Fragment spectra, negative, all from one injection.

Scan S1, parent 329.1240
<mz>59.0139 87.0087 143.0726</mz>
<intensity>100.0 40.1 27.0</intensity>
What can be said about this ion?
Tentative composition C15H21O8-. A better scan would help confirm this. The spectrum may be mixed. Eluted at 1626 s. Collision energy 30.
Peak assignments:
- m/z 87.0087 C3H3O3-
- m/z 59.0139 C2H3O2-

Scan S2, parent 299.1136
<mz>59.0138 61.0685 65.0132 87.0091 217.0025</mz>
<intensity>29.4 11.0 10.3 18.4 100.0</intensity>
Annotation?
Tentative composition C14H19O7-. This ion alone may not settle the call. Some main peaks are unassigned, so the spectrum may be mixed. The spectrum may be mixed. Eluted at 1627 s. Collision energy 30.

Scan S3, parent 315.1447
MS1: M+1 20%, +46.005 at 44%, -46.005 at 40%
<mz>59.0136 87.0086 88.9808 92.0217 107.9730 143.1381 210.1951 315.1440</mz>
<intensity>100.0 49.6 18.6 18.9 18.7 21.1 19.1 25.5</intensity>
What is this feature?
Ion formula C15H23O7-; adduct and structure open. A better scan would help confirm this. Eluted at 1627 s. Collision energy 30.
Peak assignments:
- m/z 315.1440 precursor
- m/z 87.0086 C3H3O3-
- m/z 59.0136 C2H3O2-

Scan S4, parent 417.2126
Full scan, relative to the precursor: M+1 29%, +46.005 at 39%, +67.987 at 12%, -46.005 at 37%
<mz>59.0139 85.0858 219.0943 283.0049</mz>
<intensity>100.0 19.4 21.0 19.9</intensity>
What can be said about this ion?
Ion formula C20H33O9-; adduct and structure open. A better scan would help confirm this. Eluted at 1627 s. Collision energy 30.
Peak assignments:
- m/z 59.0139 C2H3O2-

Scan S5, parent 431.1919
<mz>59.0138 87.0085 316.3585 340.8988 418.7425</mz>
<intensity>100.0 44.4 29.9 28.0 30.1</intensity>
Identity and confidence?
Tentative composition C20H31O10-. The spectrum may be mixed. Eluted at 1624 s. Collision energy 30.
Peak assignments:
- m/z 87.0085 C3H3O3-
- m/z 59.0138 C2H3O2-

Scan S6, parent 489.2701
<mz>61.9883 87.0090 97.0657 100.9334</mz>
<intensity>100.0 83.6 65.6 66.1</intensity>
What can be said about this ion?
Tentative composition C24H41O10-. A better scan would help confirm this. Some main peaks are unassigned, so the spectrum may be mixed. The spectrum may be mixed. Eluted at 1626 s. Collision energy 30.

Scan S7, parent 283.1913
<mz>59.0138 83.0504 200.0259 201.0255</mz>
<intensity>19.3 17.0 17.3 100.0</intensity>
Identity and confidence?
Tentative composition C16H27O4-. A better scan would help confirm this. The spectrum may be mixed. Eluted at 1626 s. Collision energy 30.

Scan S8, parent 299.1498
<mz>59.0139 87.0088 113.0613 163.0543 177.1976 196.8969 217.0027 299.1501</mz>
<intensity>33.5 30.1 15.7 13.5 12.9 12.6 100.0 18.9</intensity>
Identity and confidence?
Tentative composition C15H23O6-. This ion alone may not settle the call. The spectrum may be mixed. Eluted at 1625 s. Collision energy 30.

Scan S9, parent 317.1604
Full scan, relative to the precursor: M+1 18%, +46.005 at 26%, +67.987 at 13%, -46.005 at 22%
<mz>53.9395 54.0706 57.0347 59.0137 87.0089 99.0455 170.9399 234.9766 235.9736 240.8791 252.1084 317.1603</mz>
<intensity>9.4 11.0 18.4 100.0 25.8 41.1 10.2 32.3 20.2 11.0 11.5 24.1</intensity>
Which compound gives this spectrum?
Ion formula C15H25O7-; adduct and structure open. A better scan would help confirm this. Eluted at 1626 s. Collision energy 30.
Peak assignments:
- m/z 317.1603 precursor
- m/z 99.0455 C5H7O2-
- m/z 87.0089 C3H3O3-
- m/z 59.0137 C2H3O2-
- m/z 57.0347 C3H5O-

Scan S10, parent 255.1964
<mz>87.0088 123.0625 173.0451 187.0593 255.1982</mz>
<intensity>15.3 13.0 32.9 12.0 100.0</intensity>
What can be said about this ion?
Tentative composition C15H27O3-. A better scan would help confirm this. The spectrum may be mixed. Eluted at 1625 s. Collision energy 30.

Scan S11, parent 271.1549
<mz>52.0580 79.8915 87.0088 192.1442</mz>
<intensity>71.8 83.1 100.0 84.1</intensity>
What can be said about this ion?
Tentative composition C14H23O5-. A better scan would help confirm this. The spectrum may be mixed. Eluted at 1627 s. Collision energy 30.

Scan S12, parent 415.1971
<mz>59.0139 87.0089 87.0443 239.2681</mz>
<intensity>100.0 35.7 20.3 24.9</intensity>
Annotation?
Ion formula C20H31O9-; adduct and structure open. A better scan would help confirm this. The spectrum may be mixed. Eluted at 1627 s. Collision energy 30.
Peak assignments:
- m/z 87.0443 C4H7O2-
- m/z 87.0089 C3H3O3-
- m/z 59.0139 C2H3O2-

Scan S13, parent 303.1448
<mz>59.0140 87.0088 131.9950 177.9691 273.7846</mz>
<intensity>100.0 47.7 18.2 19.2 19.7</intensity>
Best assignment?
Tentative composition C14H23O7-. The spectrum may be mixed. Eluted at 1625 s. Collision energy 30.
Peak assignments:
- m/z 87.0088 C3H3O3-
- m/z 59.0140 C2H3O2-

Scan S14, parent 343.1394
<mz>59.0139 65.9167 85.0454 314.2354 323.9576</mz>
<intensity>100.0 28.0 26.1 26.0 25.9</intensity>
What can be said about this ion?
Tentative composition C16H23O8-. Some main peaks are unassigned, so the spectrum may be mixed. The spectrum may be mixed. Eluted at 1627 s. Collision energy 30.

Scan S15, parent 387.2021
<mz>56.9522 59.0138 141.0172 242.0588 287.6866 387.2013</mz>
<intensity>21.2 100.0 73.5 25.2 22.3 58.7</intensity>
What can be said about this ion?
Tentative composition C19H31O8-. A better scan would help confirm this. The spectrum may be mixed. Eluted at 1625 s. Collision energy 30.

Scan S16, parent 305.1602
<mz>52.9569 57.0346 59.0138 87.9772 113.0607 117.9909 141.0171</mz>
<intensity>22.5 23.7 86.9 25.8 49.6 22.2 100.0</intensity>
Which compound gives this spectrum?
Tentative composition C14H25O7-. A better scan would help confirm this. The spectrum may be mixed. Eluted at 1624 s. Collision energy 30.
Peak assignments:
- m/z 113.0607 C6H9O2-
- m/z 59.0138 C2H3O2-
- m/z 57.0346 C3H5O-

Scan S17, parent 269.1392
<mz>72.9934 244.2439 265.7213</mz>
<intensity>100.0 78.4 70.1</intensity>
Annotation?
Tentative composition C14H21O5-. The spectrum may be mixed. Eluted at 1627 s. Collision energy 30.

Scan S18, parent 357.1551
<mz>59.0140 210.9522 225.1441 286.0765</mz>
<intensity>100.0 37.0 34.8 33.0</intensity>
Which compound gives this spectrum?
Tentative composition C17H25O8-. Some main peaks are unassigned, so the spectrum may be mixed. The spectrum may be mixed. Eluted at 1626 s. Collision energy 30.

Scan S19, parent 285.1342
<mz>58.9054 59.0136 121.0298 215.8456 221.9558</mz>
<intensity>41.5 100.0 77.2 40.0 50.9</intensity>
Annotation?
Tentative composition C14H21O6-. The spectrum may be mixed. Eluted at 1627 s. Collision energy 30.
Peak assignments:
- m/z 121.0298 C7H5O2-
- m/z 59.0136 C2H3O2-

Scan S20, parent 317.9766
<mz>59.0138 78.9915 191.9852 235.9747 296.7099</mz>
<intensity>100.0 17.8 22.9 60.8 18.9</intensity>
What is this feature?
Likely salt cluster ion: C6H11NO8PNaK-. A better scan would help confirm this. The spectrum may be mixed. Eluted at 1626 s. Collision energy 30.

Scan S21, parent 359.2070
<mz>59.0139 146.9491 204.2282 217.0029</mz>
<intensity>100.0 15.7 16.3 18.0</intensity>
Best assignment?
Tentative composition C18H31O7-. The spectrum may be mixed. Eluted at 1625 s. Collision energy 30.
Peak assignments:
- m/z 59.0139 C2H3O2-

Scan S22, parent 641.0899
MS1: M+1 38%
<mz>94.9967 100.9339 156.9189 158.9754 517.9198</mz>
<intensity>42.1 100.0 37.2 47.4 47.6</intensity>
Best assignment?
Reads as inorganic or metal-containing ion. Eluted at 1627 s. Collision energy 30.

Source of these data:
Sample origin: Caenorhabditis elegans
Instrument: Thermo Orbitrap ID-X Tribrid
Study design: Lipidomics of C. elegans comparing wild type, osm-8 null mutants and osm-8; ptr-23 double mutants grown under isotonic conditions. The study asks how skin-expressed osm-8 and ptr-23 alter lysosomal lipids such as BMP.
Sample metadata: method: negative mode lipidomics, C18; time: day 1 adult; medium: NGM plates with OP50, 51 mM NaCl; genotype: osm-8(dr170) mutant; material: whole worms (day 1 adults)
Data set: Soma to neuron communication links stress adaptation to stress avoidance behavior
